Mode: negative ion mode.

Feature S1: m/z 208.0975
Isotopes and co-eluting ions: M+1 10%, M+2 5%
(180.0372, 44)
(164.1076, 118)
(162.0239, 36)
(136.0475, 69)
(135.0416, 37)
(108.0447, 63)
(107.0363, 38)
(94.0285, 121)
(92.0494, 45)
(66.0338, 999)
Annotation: Ion C11H14NO3-, likely [M-H]- of C11H15NO3; structure open. Confidence 0.80. Retention time: 337 s. Energy setting: 40.
Fragment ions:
- m/z 164.1076 C10H14NO- (loss of CO2)
- m/z 108.0447 C6H6NO- (loss of C5H8O2)
- m/z 94.0285 C5H4NO- (loss of C6H10O2)
- m/z 92.0494 C6H6N- (loss of C5H8O3)
- m/z 66.0338 C4H4N- (loss of C7H10O3)

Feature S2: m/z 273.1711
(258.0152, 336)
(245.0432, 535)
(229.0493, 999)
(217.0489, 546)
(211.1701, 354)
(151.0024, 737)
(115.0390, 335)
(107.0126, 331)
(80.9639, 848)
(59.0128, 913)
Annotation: Tentative composition C14H25O5-. The spectrum may be mixed. Retention time: 337 s. Energy setting: 40.

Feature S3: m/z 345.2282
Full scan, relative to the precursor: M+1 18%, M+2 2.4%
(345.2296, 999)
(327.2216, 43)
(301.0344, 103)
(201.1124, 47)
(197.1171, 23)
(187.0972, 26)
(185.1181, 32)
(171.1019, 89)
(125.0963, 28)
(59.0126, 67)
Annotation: Low-mass fragments fit 59.0126 C2H3O2-. Retention time: 337 s. Energy setting: 40.

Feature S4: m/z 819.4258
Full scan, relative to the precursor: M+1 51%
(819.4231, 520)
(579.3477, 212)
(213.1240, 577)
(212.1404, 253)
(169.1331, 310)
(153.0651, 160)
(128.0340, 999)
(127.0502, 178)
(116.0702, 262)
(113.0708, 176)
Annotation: Ion C38H59N8O12-, likely [M-H]- of C38H60N8O12; structure open. Class: Polypeptides. Confidence 0.74. Retention time: 337 s. Energy setting: 40.
Fragment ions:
- m/z 819.4231 C38H59N8O12- precursor
- m/z 213.1240 C10H17N2O3-
- m/z 169.1331 C9H17N2O-
- m/z 153.0651 C7H9N2O2-
- m/z 128.0340 C5H6NO3-
- m/z 127.0502 C5H7N2O2-
- m/z 116.0702 C5H10NO2-
- m/z 113.0708 C5H9N2O-

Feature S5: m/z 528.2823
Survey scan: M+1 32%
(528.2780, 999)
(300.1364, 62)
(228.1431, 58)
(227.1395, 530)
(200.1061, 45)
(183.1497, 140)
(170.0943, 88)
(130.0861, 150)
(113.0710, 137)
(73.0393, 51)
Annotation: [M-H]- of C27H39N5O6; a weak lead is CCC(C)C(NC(=O)C1CCCN1C(=O)C(Cc1ccccc1)NC(=O)C1CCCN1C(=O)CN)C(=O)O or something close to it. Confidence 0.52. Retention time: 337 s. Energy setting: 40.
Fragment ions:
- m/z 528.2780 C27H38N5O6- precursor
- m/z 227.1395 C11H19N2O3-
- m/z 200.1061 C13H14NO-
- m/z 183.1497 C10H19N2O-
- m/z 130.0861 C6H12NO2-
- m/z 113.0710 C5H9N2O-
- m/z 73.0393 C2H5N2O-
Possible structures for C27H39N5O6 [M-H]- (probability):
- CC(C)CC(NC(=O)C1CCCN1C(=O)C(Cc1ccccc1)NC(=O)C1CCCN1C(=O)CN)C(=O)O 0.16
- CCC(C)C(NC(=O)C1CCCN1C(=O)C(Cc1ccccc1)NC(=O)C1CCCN1C(=O)CN)C(=O)O 0.08
- something else 0.76

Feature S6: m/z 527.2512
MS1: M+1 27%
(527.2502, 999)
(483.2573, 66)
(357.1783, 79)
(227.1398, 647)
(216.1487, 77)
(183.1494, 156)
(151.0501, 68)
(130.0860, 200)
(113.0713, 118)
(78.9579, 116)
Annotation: Ion C27H35N4O7-, likely [M-H]- of C27H36N4O7; structure open. Confidence 0.87. Retention time: 338 s. Energy setting: 40.
Fragment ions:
- m/z 527.2502 C27H35N4O7- precursor
- m/z 483.2573 C26H35N4O5- (loss of CO2)
- m/z 357.1783 C20H25N2O4- (loss of C7H10N2O3)
- m/z 227.1398 C11H19N2O3-
- m/z 216.1487 C13H18N3-
- m/z 183.1494 C10H19N2O-
- m/z 151.0501 C7H7N2O2-
- m/z 130.0860 C6H12NO2-
- m/z 113.0713 C5H9N2O-

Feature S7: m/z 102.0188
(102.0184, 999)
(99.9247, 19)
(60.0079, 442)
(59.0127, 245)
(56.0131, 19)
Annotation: Tentative composition C3H4NO3-. Confidence 0.83. Retention time: 338 s. Energy setting: 40.
Fragment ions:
- m/z 102.0184 C3H4NO3- precursor
- m/z 60.0079 CH2NO2- (loss of C2H2O)
- m/z 59.0127 C2H3O2- (loss of HNCO)
- m/z 56.0131 C2H2NO- (loss of CH2O2)

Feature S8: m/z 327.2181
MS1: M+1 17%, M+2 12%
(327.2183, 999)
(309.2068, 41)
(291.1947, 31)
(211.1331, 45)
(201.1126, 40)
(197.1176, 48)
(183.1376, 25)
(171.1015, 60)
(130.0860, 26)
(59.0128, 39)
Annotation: Precursor loses H2O to 309.2068, 2 H2O to 291.1947. Ranked ion formulas (unconfirmed): C18H31O5- (79% of fragment height). If right, neutral C18H32O5, [M-H]-. Under C18H31O5-: main product ions: 309.2068 C18H29O4-, 291.1947 C18H27O3-, 211.1331 C12H19O3-, 201.1126 C10H17O4-, 197.1176 C11H17O3-, 183.1376 C11H19O2-, 171.1015 C9H15O3-, 59.0128 C2H3O2-. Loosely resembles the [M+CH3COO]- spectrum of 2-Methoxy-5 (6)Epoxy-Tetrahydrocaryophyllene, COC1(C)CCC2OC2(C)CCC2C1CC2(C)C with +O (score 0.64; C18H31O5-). Retention time: 338 s. Energy setting: 40.

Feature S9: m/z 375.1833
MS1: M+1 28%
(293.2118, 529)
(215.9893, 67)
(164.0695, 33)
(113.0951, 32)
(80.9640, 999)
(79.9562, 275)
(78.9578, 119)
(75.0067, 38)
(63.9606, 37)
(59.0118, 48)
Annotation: Ranked ion formulas (unconfirmed): C18H31O6S- (67% of fragment height). Retention time: 338 s. Energy setting: 40.

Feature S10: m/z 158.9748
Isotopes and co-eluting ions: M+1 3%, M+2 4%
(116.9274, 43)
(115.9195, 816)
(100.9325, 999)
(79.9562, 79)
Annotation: Likely inorganic or metal-containing ion. Confidence 0.80. Retention time: 338 s. Energy setting: 40.

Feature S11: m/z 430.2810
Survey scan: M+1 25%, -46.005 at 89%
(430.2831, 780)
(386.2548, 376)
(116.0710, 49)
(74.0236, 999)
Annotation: Low-mass fragments fit 74.0236 C2H4NO2-. Often a marker: 74.0236 (glycinate); isomers are possible. Retention time: 338 s. Energy setting: 40.

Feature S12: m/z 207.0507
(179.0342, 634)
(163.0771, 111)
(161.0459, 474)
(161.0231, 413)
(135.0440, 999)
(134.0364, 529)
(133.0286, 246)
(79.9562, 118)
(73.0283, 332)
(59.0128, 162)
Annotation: Tentative composition C7H11O7-. Another ion of the same compound would help confirm this. The spectrum may be mixed. Retention time: 339 s. Energy setting: 40.

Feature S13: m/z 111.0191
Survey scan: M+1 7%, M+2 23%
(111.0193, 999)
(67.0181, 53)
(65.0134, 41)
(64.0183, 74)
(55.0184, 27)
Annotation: Tentative composition C4H3N2O2-. Retention time: 339 s. Energy setting: 40.

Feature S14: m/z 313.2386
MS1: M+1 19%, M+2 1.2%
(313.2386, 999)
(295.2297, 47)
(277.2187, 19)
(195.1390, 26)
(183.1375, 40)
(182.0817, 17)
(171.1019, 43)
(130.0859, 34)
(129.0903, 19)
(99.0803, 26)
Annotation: Ion C18H33O4-, likely [M-H]- of C18H34O4; structure open. Confidence 0.87. Retention time: 339 s. Energy setting: 40.
Fragment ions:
- m/z 313.2386 C18H33O4- precursor
- m/z 195.1390 C12H19O2- (loss of C6H14O2)
- m/z 183.1375 C11H19O2- (loss of C7H14O2)
- m/z 171.1019 C9H15O3- (loss of C9H18O)
- m/z 129.0903 C7H13O2- (loss of C11H20O2)
- m/z 99.0803 C6H11O-

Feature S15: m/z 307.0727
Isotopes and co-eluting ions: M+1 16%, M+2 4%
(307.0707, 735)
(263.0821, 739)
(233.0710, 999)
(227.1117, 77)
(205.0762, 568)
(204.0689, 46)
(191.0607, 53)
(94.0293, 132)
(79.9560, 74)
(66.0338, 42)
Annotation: [M-H]- of C17H12N2O4, probably Flazin, O=C(O)c1cc2c([nH]c3ccccc32)c(-c2ccc(CO)o2)n1. Confidence 0.74. Retention time: 339 s. Energy setting: 40.
Fragment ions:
- m/z 307.0707 C17H11N2O4- precursor
- m/z 263.0821 C16H11N2O2- (loss of CO2)
- m/z 233.0710 C15H9N2O- (loss of C2H2O3)
- m/z 205.0762 C14H9N2- (loss of C3H2O4)
- m/z 191.0607 C13H7N2- (loss of C4H4O4)
- m/z 94.0293 C5H4NO-
- m/z 66.0338 C4H4N-
Possible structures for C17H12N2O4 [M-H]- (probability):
- Flazin, O=C(O)c1cc2c([nH]c3ccccc32)c(-c2ccc(CO)o2)n1 0.74
- something else 0.26

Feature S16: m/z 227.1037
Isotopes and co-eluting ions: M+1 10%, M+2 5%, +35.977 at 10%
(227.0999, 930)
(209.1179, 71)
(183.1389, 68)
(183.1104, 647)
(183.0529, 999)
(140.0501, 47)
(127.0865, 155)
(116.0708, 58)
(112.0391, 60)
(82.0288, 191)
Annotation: Likely Pyroglutamylvaline, CC(C)C(NC(=O)C1CCC(=O)N1)C(=O)O or a close isomer (C10H16N2O4, [M-H]-). Class: Carboxylic acids and derivatives. Confidence 0.72. Retention time: 339 s. Energy setting: 40.
Fragment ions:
- m/z 227.0999 C10H15N2O4- precursor
- m/z 127.0865 C6H11N2O- (loss of C4H4O3)
- m/z 116.0708 C5H10NO2- (loss of C5H5NO2)
- m/z 112.0391 C5H6NO2- (loss of C5H9NO2)
- m/z 82.0288 C4H4NO- (loss of C6H11NO3)
Possible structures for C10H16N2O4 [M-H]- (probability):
- Pyroglutamylvaline, CC(C)C(NC(=O)C1CCC(=O)N1)C(=O)O 0.72
- 2-[(5-oxopyrrolidine-2-carbonyl)amino]pentanoic acid, CCCC(NC(=O)C1CCC(=O)N1)C(=O)O 0.04
- something else 0.24

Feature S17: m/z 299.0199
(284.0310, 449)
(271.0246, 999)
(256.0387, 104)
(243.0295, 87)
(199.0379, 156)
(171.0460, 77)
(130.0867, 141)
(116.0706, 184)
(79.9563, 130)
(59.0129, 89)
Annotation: Precursor loses CO to 271.0246. Low-mass fragments fit 116.0706 C5H10NO2-, 59.0129 C2H3O2-. The spectrum may be mixed. Retention time: 339 s. Energy setting: 40.

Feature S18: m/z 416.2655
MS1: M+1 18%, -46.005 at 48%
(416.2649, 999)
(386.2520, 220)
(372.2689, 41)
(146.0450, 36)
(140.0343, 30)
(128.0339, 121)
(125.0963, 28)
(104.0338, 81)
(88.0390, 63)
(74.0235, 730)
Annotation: Tentative composition C21H38NO7-. Another ion of the same compound would help confirm this. Confidence 0.74. Retention time: 339 s. Energy setting: 40.
Fragment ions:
- m/z 416.2649 C21H38NO7- precursor
- m/z 386.2520 C20H36NO6- (loss of CH2O)
- m/z 146.0450 C5H8NO4-
- m/z 140.0343 C6H6NO3-
- m/z 128.0339 C5H6NO3-
- m/z 104.0338 C3H6NO3-
- m/z 88.0390 C3H6NO2-
- m/z 74.0235 C2H4NO2-

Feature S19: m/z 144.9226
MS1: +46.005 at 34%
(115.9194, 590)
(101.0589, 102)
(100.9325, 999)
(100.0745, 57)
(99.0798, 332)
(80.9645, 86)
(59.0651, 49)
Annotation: Likely inorganic or metal-containing ion. Confidence 0.80. Retention time: 340 s. Energy setting: 40.

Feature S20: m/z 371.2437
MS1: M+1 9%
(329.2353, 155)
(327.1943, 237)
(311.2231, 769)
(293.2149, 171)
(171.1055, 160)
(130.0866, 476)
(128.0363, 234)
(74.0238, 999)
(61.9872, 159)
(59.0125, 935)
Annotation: Tentative composition C20H35O6-. A better scan would help confirm this. Retention time: 340 s. Energy setting: 40.

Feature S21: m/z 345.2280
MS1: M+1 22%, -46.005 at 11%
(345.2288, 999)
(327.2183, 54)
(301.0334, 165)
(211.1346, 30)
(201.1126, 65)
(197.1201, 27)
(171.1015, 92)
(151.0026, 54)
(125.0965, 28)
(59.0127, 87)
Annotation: Low-mass fragments fit 59.0127 C2H3O2-. Retention time: 340 s. Energy setting: 40.

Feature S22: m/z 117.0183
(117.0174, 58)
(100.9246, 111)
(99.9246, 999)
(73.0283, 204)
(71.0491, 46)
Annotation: Tentative composition C4H5O4-. A better scan would help confirm this. The spectrum may be mixed. Retention time: 340 s. Energy setting: 40.

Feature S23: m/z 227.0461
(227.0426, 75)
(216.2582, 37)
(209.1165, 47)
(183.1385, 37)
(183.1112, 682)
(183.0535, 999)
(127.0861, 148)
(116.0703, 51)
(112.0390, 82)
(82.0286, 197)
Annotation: Ion C12H7N2O3-, likely [M-H]- of C12H8N2O3; structure open. The spectrum may be mixed. Retention time: 341 s. Energy setting: 40.

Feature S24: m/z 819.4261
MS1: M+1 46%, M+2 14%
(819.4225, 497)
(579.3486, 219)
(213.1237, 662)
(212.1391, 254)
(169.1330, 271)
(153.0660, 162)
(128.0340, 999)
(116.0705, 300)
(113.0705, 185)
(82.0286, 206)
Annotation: Ion C38H59N8O12-, likely [M-H]- of C38H60N8O12; structure open. Confidence 0.73. Retention time: 341 s. Energy setting: 40.
Fragment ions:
- m/z 819.4225 C38H59N8O12- precursor
- m/z 213.1237 C10H17N2O3-
- m/z 212.1391 C10H18N3O2-
- m/z 169.1330 C9H17N2O-
- m/z 153.0660 C7H9N2O2-
- m/z 128.0340 C5H6NO3-
- m/z 116.0705 C5H10NO2-
- m/z 113.0705 C5H9N2O-
- m/z 82.0286 C4H4NO-

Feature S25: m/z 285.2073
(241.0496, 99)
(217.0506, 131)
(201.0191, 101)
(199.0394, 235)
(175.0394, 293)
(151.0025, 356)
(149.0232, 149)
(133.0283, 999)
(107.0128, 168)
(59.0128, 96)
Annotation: The ion is C16H29O4-. The spectrum may be mixed. Retention time: 341 s. Energy setting: 40.

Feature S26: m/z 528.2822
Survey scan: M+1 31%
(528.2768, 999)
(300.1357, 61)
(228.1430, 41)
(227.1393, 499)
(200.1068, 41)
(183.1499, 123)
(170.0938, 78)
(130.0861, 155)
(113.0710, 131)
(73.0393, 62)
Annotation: [M-H]- of C27H39N5O6; a weak lead is CCC(C)C(NC(=O)C1CCCN1C(=O)C(Cc1ccccc1)NC(=O)C1CCCN1C(=O)CN)C(=O)O or something close to it. Confidence 0.52. Retention time: 341 s. Energy setting: 40.
Fragment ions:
- m/z 528.2768 C27H38N5O6- precursor
- m/z 227.1393 C11H19N2O3-
- m/z 200.1068 C13H14NO-
- m/z 183.1499 C10H19N2O-
- m/z 130.0861 C6H12NO2-
- m/z 113.0710 C5H9N2O-
- m/z 73.0393 C2H5N2O-
Possible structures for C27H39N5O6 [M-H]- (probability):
- CC(C)CC(NC(=O)C1CCCN1C(=O)C(Cc1ccccc1)NC(=O)C1CCCN1C(=O)CN)C(=O)O 0.16
- CCC(C)C(NC(=O)C1CCCN1C(=O)C(Cc1ccccc1)NC(=O)C1CCCN1C(=O)CN)C(=O)O 0.08
- something else 0.76

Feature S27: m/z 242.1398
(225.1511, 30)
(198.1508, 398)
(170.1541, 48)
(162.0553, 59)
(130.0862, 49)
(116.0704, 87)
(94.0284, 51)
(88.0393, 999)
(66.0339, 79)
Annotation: Ion C12H20NO4-, likely [M-H]- of C12H21NO4; structure open. Confidence 0.73. The spectrum may be mixed. Retention time: 341 s. Energy setting: 40.
Fragment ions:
- m/z 170.1541 C10H20NO- (loss of C2O3)
- m/z 162.0553 C9H8NO2- (loss of C3H12O2)
- m/z 130.0862 C6H12NO2- (loss of C6H8O2)
- m/z 116.0704 C5H10NO2- (loss of C7H10O2)
- m/z 94.0284 C5H4NO- (loss of C7H16O3)
- m/z 88.0393 C3H6NO2- (loss of C9H14O2)
- m/z 66.0339 C4H4N- (loss of C8H16O4)

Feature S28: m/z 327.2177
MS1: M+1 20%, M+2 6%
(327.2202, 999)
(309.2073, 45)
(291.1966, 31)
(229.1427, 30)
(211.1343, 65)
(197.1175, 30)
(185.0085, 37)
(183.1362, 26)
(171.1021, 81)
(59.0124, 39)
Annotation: Low-mass fragments fit 59.0124 C2H3O2-. Retention time: 341 s. Energy setting: 40.

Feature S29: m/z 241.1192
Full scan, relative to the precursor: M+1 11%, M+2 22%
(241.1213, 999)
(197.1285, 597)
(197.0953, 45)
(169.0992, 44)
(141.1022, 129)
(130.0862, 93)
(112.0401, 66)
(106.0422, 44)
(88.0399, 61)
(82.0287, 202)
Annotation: Precursor loses CO2 to 197.1285. Low-mass fragments fit 112.0401 C5H6NO2-, 88.0399 C3H6NO2-. Ranked ion formulas (unconfirmed): C11H17N2O4- (69% of fragment height). Retention time: 341 s. Energy setting: 40.

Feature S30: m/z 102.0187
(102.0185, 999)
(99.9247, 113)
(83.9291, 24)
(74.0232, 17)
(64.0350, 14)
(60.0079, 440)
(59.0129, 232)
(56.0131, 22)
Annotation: Tentative composition C3H4NO3-. Confidence 0.83. Retention time: 342 s. Energy setting: 40.
Fragment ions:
- m/z 102.0185 C3H4NO3- precursor
- m/z 60.0079 CH2NO2- (loss of C2H2O)
- m/z 59.0129 C2H3O2- (loss of HNCO)
- m/z 56.0131 C2H2NO- (loss of CH2O2)

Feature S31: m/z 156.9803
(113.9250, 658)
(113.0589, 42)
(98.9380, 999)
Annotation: Likely inorganic or metal-containing ion. Confidence 0.80. Retention time: 342 s. Energy setting: 40.

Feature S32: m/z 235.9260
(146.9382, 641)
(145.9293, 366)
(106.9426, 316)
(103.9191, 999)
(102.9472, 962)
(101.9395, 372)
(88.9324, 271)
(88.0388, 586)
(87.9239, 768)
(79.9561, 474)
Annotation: Likely inorganic or metal-containing ion. Confidence 0.80. Retention time: 342 s. Energy setting: 40.

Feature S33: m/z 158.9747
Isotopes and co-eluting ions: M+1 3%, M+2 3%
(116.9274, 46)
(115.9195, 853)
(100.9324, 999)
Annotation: Likely inorganic or metal-containing ion. Confidence 0.80. Retention time: 342 s. Energy setting: 40.

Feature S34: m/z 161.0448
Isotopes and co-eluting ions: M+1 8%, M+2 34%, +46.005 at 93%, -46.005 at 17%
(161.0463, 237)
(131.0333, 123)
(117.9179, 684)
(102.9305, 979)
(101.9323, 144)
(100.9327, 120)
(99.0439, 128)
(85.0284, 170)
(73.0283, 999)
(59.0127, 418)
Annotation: Tentative composition C6H9O5-. Retention time: 342 s. Energy setting: 40.
